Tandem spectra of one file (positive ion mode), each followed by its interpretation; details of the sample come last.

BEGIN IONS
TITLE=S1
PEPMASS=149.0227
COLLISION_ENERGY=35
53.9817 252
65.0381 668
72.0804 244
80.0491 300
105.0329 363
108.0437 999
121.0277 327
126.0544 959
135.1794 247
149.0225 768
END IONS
Ion formula C8H5O3+; adduct and structure open. Possibly formed in the source. Much of the strong signal is not assigned to this ion. The spectrum may be mixed. Observed at 11.8 min.

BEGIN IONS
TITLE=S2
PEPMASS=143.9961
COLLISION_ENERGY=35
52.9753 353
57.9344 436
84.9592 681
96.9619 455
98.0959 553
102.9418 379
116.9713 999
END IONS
Reads as inorganic or metal-containing ion. Confidence 0.65. Observed at 11.6 min.

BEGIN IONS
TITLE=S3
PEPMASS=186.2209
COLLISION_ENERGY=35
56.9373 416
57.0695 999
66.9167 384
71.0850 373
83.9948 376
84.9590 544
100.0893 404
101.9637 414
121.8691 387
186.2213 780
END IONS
Ion formula C12H28N+; adduct and structure open. Much of the strong signal is not assigned to this ion. Observed at 11.8 min.

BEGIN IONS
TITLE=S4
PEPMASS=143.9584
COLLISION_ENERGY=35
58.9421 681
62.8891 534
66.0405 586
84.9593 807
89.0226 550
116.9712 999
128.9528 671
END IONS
Reads as inorganic or metal-containing ion. Confidence 0.65. The spectrum may be mixed. Observed at 11.6 min.

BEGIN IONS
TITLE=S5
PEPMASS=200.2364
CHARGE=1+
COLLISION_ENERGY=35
58.0648 508 C3H8N+ (C10H22 lost)
85.5851 75
86.0959 999 C5H12N+ (C8H18 lost)
87.0155 75
87.2533 83
93.8303 76
130.7423 88
144.3802 79
173.4592 535
174.2851 93
END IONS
Ion formula C13H30N+; adduct and structure open. Likely class: Organonitrogen compounds. Confidence 0.99. Observed at 11.8 min.

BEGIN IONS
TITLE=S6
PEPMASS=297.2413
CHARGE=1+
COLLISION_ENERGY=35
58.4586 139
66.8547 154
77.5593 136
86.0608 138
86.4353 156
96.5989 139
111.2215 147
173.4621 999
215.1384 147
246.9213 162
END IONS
Best ion formula, uncertain: C18H33O3+. Much of the strong signal is not assigned to this ion. Observed at 11.7 min.

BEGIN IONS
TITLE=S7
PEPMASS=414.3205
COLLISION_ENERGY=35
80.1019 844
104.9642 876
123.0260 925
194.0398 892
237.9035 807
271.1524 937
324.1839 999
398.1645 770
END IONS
Ion formula C23H44NO5+; adduct and structure open. A better scan would help confirm this. Much of the strong signal is not assigned to this ion. Observed at 11.8 min.

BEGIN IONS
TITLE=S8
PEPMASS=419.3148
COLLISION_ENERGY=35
71.0851 999 C5H11+
149.0226 892 C8H5O3+
209.8983 378
215.1133 319
256.9235 364
282.9052 458
END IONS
Likely formula C26H42O4 ([M+H]+, ion C26H43O4+). Likely class: Benzene and substituted derivatives. Confidence 0.74. Observed at 11.9 min.
Chance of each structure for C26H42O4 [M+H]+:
Diisononyl phthalate, CC(C)CCCCCCOC(=O)c1ccccc1C(=O)OCCCCCCC(C)C, p=0.30
something else, p=0.70

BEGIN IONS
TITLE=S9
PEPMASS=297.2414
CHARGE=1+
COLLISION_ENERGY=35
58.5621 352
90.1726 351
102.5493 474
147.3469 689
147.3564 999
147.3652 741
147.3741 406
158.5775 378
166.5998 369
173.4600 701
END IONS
Best ion formula, uncertain: C18H33O3+. Much of the strong signal is not assigned to this ion. Observed at 11.5 min.

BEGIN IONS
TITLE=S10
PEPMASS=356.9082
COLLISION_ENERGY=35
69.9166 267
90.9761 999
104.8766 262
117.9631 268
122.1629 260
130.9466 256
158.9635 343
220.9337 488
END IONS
Reads as inorganic or metal-containing ion. Confidence 0.80. Observed at 11.9 min.

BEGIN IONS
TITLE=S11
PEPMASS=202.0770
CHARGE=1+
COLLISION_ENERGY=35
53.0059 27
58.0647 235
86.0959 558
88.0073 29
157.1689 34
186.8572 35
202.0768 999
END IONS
No confident formula. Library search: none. Observed at 11.8 min.

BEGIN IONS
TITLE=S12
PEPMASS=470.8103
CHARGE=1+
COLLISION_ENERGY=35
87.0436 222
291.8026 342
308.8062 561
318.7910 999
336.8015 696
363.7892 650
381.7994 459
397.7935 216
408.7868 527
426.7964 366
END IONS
Reads as inorganic or metal-containing ion. Confidence 0.80. Observed at 11.6 min.

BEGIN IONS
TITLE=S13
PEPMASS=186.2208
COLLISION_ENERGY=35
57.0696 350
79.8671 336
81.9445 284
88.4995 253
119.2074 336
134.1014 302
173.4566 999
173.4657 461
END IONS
Ion formula C12H28N+; adduct and structure open. Much of the strong signal is not assigned to this ion. Observed at 11.5 min.

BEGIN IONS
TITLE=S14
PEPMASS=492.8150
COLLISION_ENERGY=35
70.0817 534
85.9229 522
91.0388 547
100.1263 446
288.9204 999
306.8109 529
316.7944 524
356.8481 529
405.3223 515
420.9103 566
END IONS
Reads as inorganic or metal-containing ion. Confidence 0.65. Observed at 11.6 min.

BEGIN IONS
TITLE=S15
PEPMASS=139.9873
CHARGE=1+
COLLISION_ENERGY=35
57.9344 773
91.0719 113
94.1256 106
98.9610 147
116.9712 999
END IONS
Reads as inorganic or metal-containing ion. Confidence 0.80. Observed at 11.5 min.

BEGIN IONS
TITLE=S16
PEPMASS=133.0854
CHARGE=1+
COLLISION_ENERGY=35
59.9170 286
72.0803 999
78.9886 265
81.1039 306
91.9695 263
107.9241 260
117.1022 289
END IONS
Likely formula C6H12O3 ([M+H]+, ion C6H13O3+). Much of the strong signal is not assigned to this ion. Observed at 11.6 min.

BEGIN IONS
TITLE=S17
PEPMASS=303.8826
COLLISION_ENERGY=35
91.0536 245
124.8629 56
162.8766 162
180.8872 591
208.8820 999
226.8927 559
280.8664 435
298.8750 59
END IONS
Reads as inorganic or metal-containing ion. Confidence 0.80. Observed at 11.6 min.

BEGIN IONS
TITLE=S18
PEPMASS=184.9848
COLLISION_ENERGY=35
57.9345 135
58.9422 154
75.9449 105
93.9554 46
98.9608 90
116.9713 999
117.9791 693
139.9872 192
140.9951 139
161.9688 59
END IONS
Reads as inorganic or metal-containing ion. Confidence 0.80. Observed at 11.5 min.

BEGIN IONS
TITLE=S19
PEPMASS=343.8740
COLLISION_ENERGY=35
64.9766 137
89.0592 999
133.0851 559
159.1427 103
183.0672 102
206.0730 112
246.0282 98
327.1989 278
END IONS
No confident formula. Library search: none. The spectrum may be mixed. Observed at 11.8 min.

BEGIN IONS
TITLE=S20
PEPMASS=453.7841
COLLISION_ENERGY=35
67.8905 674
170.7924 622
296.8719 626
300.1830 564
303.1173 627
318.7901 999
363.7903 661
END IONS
Reads as inorganic or metal-containing ion. Confidence 0.65. The spectrum may be mixed. Observed at 11.6 min.

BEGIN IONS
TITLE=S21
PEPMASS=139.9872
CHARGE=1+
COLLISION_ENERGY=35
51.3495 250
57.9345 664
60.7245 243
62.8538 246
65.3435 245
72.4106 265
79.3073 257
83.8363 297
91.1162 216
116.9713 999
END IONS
Reads as inorganic or metal-containing ion. A better scan would help confirm this. Confidence 0.78. Observed at 11.7 min.

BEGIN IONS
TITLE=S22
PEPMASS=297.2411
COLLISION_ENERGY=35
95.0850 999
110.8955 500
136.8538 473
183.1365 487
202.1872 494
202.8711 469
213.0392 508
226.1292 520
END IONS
Likely formula C18H32O3 ([M+H]+, ion C18H33O3+). Much of the strong signal is not assigned to this ion. Observed at 11.5 min.

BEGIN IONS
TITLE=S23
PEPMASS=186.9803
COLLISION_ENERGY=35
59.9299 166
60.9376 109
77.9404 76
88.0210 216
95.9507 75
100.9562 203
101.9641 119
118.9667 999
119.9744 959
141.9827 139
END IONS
Reads as inorganic or metal-containing ion. Confidence 0.80. The spectrum may be mixed. Observed at 11.6 min.

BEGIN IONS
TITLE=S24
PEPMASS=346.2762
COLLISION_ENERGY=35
69.8780 256
75.0255 762 C3H7S+
90.9757 237
93.0361 999 C3H9OS+
117.0723 554 C6H13S+
132.9864 184
176.8806 195
222.1421 188
286.2179 293 C16H32NOS+ (C3H8O lost)
304.2294 813 C16H34NO2S+ (C3H6 lost)
END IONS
Best ion formula, uncertain: C19H40NO2S+. A better scan would help confirm this. Confidence 0.78. Observed at 11.6 min.

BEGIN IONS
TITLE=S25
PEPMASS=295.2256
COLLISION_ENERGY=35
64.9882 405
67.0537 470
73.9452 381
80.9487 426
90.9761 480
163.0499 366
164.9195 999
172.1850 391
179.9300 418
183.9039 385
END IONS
Ion formula C18H31O3+; adduct and structure open. A better scan would help confirm this. Much of the strong signal is not assigned to this ion. Observed at 11.6 min.

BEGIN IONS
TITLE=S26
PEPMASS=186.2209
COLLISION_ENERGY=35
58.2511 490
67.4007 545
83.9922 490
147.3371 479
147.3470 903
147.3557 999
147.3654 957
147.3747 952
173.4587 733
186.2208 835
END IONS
Ion formula C12H28N+; adduct and structure open. A better scan would help confirm this. Much of the strong signal is not assigned to this ion. Observed at 11.9 min.

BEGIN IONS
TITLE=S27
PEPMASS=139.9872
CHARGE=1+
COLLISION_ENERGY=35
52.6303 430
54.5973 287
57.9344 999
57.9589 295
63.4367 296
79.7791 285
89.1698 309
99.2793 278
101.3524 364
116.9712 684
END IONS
Reads as inorganic or metal-containing ion. A better scan would help confirm this. Confidence 0.78. Observed at 11.8 min.

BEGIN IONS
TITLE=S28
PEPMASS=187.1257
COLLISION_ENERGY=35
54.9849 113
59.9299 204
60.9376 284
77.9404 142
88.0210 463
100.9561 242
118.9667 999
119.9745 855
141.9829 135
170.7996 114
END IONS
Ion formula C9H19N2S+; adduct and structure open. A better scan would help confirm this. Much of the strong signal is not assigned to this ion. Observed at 11.7 min.

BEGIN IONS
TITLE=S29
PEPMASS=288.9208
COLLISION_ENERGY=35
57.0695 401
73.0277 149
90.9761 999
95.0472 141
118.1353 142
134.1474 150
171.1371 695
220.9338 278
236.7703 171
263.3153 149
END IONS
No confident formula. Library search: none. Observed at 11.6 min.

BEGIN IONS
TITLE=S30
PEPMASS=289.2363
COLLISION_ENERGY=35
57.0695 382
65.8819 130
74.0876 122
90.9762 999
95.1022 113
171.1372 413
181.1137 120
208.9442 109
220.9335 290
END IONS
Likely formula C16H32O4 ([M+H]+, ion C16H33O4+). Much of the strong signal is not assigned to this ion. The spectrum may be mixed. Observed at 11.5 min.

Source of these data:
Organism or sample type: Homo sapiens
Mass spectrometer: Obitrap ID-X Tribrid
Study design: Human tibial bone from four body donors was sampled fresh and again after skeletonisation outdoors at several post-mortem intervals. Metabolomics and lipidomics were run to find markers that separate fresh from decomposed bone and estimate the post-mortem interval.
Run details: material: tibial bone; clinical group: deceased body donor; time: 2-10 days (fresh, pre-placement); decomposition stage: Fresh; method: HILIC, positive ESI, metabolomics
Title: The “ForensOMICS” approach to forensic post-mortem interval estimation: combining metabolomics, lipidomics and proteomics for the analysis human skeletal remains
